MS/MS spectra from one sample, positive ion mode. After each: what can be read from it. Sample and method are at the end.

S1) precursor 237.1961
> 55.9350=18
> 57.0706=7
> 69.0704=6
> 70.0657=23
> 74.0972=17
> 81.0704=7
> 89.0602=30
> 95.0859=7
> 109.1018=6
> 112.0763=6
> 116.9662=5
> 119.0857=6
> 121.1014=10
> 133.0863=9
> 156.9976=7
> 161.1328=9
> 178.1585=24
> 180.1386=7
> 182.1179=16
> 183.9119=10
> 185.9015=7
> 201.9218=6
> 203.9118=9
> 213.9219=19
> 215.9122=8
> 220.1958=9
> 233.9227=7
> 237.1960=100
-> Composition C14H25N2O+; not identified further. A better scan would help confirm this. Observed at 0.7 min.

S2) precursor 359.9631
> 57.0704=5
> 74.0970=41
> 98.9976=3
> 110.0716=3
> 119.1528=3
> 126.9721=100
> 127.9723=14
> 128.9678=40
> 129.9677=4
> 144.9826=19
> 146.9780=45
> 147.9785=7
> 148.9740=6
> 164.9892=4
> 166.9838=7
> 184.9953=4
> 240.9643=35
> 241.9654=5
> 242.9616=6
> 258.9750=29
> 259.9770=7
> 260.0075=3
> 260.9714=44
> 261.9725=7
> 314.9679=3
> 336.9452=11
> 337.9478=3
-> Reads as inorganic or metal-containing ion. Observed at 0.7 min.

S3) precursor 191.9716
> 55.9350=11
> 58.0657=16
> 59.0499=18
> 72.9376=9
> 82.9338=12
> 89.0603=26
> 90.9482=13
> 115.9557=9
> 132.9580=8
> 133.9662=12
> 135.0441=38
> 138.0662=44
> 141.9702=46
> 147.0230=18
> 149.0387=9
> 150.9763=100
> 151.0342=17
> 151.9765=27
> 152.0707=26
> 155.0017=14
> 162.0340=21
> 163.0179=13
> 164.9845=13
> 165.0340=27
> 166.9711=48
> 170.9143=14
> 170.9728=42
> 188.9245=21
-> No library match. Formula: undetermined. Observed at 0.7 min.

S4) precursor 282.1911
> 55.9351=3
> 57.0706=15 (C4H9+)
> 69.0704=8 (C5H9+)
> 71.0861=5 (C5H11+)
> 73.0288=3
> 74.0970=100
> 75.1002=3
> 81.0704=8 (C6H9+)
> 83.0859=6 (C6H11+)
> 85.0650=5 (C5H9O+)
> 89.0601=10 (C4H9O2+)
> 95.0857=5 (C7H11+)
> 97.0650=3
> 97.1015=3
> 107.0858=3
> 123.1174=3
> 132.1022=5
> 133.0861=4
> 169.1008=3
> 203.9105=2
> 224.2413=5
> 268.0014=2
> 268.9764=21
> 269.9773=4
> 271.9579=3
-> Tentative composition C12H28NO6+. Observed at 0.6 min.

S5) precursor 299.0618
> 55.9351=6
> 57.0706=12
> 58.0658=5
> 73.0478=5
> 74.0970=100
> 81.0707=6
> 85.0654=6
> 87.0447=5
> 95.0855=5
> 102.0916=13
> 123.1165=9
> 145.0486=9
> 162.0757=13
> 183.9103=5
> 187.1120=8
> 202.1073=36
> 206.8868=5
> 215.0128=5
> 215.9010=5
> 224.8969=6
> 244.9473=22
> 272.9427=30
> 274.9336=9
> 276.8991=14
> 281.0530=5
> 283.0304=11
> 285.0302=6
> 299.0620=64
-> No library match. Formula: undetermined. By mass alone: 95.0855 C7H11+, 85.0654 C5H9O+, 74.0970 C4H12N+, 58.0658 C3H8N+. Observed at 0.7 min.

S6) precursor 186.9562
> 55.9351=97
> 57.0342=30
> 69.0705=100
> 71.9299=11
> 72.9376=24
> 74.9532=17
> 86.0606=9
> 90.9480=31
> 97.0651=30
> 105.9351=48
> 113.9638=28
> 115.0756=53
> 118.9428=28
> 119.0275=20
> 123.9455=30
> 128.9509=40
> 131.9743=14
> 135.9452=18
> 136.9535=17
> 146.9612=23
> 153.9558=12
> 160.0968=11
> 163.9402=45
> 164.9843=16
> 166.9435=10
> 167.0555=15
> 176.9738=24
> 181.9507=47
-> Reads as iron adduct ion (FeC4H5NO4+). Observed at 0.7 min.

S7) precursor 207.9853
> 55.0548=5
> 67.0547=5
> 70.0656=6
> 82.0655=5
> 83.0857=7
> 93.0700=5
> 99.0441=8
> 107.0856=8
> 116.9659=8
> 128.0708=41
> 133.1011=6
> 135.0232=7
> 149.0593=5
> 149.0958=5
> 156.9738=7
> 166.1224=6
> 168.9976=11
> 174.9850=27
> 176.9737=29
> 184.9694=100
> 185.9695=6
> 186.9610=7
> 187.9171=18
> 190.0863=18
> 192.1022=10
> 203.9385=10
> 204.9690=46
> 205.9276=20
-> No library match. Formula: undetermined. Observed at 0.7 min.

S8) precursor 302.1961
> 57.0706=12 (C4H9+)
> 58.0656=3
> 74.0970=61 (C4H12N+)
> 75.1002=4
> 81.0702=4
> 84.0814=7 (C5H10N+)
> 85.0654=12 (C5H9O+)
> 102.0917=7 (C5H12NO+)
> 112.0760=10 (C6H10NO+)
> 123.1170=7 (C9H15+)
> 130.0861=4
> 145.0495=28 (C6H9O4+)
> 154.0865=3
> 162.0760=35 (C6H12NO4+)
> 163.0789=2
> 172.0969=6 (C8H14NO3+)
> 194.9656=2
> 201.1230=3
> 202.1073=100 (C9H16NO4+)
> 203.1107=11
> 208.8844=6
> 226.8934=10
> 230.9426=3
> 246.1340=2
> 246.9369=3
> 253.8807=6
> 274.9324=19
> 302.1960=56 (C15H28NO5+ precursor)
-> [M+H]+ of C15H27NO5; best candidate, uncertain: CC1(C)CC(O)CC(C)(C)N1CCOC(=O)CCC(=O)O. Observed at 0.7 min.
Chance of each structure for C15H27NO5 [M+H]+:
- 67% CC1(C)CC(O)CC(C)(C)N1CCOC(=O)CCC(=O)O
- 33% something else

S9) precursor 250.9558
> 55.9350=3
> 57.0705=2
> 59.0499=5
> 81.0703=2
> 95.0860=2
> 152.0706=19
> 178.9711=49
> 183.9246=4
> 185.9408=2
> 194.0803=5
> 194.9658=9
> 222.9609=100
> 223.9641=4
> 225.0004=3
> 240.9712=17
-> Reads as inorganic or metal-containing ion. Observed at 0.7 min.

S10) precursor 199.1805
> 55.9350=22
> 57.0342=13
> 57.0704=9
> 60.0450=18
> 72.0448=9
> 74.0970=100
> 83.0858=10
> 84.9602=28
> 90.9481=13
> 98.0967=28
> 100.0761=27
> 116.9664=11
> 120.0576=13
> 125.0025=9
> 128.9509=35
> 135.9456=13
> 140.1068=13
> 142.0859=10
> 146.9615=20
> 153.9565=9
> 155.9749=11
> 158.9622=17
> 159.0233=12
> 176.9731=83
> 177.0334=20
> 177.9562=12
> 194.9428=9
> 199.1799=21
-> Composition C11H23N2O+; not identified further. A better scan would help confirm this. Much of the strong signal is not assigned to this ion. Observed at 0.6 min.

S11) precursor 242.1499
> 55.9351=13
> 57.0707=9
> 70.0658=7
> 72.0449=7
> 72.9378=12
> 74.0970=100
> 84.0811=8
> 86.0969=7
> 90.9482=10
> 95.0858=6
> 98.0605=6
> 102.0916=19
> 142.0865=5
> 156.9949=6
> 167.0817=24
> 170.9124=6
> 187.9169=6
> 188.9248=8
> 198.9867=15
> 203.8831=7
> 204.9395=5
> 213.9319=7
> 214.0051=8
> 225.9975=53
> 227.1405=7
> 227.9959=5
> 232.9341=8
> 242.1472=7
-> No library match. Formula: undetermined. By mass alone: 167.0817 C8H11N2O2+, 142.0865 C7H12NO2+, 102.0916 C5H12NO+, 98.0605 C5H8NO+, 95.0858 C7H11+, 86.0969 C5H12N+, 84.0811 C5H10N+, 74.0970 C4H12N+, 72.0449 C3H6NO+, 70.0658 C4H8N+. Observed at 0.8 min.

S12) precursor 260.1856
> 55.0185=4
> 55.9351=12
> 57.0705=14 (C4H9+)
> 72.9379=6
> 74.0970=100 (C4H12N+)
> 75.1003=4
> 79.0544=5 (C6H7+)
> 81.0703=5 (C6H9+)
> 89.9403=5
> 90.9479=4
> 105.0334=4
> 107.0855=4 (C8H11+)
> 120.0808=6 (C8H10N+)
> 132.1020=5 (C6H14NO2+)
> 147.0802=5 (C10H11O+)
> 170.9957=4
> 175.0182=5
> 177.0684=4
> 178.0518=8
> 189.0068=11
> 193.0291=4
> 194.9440=5
> 207.0171=12
> 220.1340=12
> 220.9823=4
> 236.9420=9
> 243.2118=4
> 248.9763=8
-> Tentative composition C13H26NO4+. Observed at 0.8 min.

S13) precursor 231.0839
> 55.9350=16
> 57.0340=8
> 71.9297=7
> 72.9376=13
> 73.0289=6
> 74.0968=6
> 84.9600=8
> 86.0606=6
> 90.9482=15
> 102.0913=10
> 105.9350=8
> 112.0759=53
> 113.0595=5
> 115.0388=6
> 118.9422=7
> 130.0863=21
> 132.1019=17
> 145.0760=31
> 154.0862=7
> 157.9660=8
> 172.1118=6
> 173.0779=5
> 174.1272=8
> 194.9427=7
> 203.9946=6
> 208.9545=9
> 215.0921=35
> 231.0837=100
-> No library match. Formula: undetermined. By mass alone: 112.0759 C6H10NO+, 86.0606 C4H8NO+, 73.0289 C3H5O2+, 57.0340 C3H5O+. Observed at 0.7 min.

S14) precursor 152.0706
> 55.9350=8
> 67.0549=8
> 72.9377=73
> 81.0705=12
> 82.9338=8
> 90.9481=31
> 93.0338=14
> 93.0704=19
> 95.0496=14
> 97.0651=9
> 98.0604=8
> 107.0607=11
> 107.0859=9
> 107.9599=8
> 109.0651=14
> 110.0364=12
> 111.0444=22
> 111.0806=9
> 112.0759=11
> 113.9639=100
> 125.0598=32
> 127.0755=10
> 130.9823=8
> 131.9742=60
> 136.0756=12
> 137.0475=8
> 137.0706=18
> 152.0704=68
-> Tentative composition C8H10NO2+. Much of the strong signal is not assigned to this ion. Observed at 0.6 min.

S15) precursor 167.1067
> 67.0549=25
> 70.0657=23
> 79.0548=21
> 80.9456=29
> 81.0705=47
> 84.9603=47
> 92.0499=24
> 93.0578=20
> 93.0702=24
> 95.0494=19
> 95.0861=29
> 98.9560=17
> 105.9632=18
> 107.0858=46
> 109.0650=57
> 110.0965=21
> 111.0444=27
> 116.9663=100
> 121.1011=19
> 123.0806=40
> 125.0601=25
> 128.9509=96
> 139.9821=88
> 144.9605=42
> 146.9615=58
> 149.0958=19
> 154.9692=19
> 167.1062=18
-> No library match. Formula: undetermined. Losses from the precursor: C3H6 to 125.0601, CH2O2 to 121.1011, C4H8 to 111.0444, C2H4O2 to 107.0858. By mass alone: 125.0601 C7H9O2+, 123.0806 C8H11O+, 121.1011 C9H13+, 111.0444 C6H7O2+, 110.0965 C7H12N+, 109.0650 C7H9O+, 107.0858 C8H11+, 95.0861 C7H11+, 95.0494 C6H7O+, 93.0702 C7H9+, 92.0499 C6H6N+, 81.0705 C6H9+, 79.0548 C6H7+. Observed at 0.7 min.

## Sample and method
Source given for the study: environmental samples
Mass spectrometer: Q Exactive HF
Preparation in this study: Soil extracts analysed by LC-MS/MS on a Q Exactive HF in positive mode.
Setting: forest
Material: forest soil
Method: positive mode LC-MS/MS, Q Exactive HF
Study: Tuebingen Forest Soil Meta-Metabolome
Tags: Soil, Meta-Metabolome
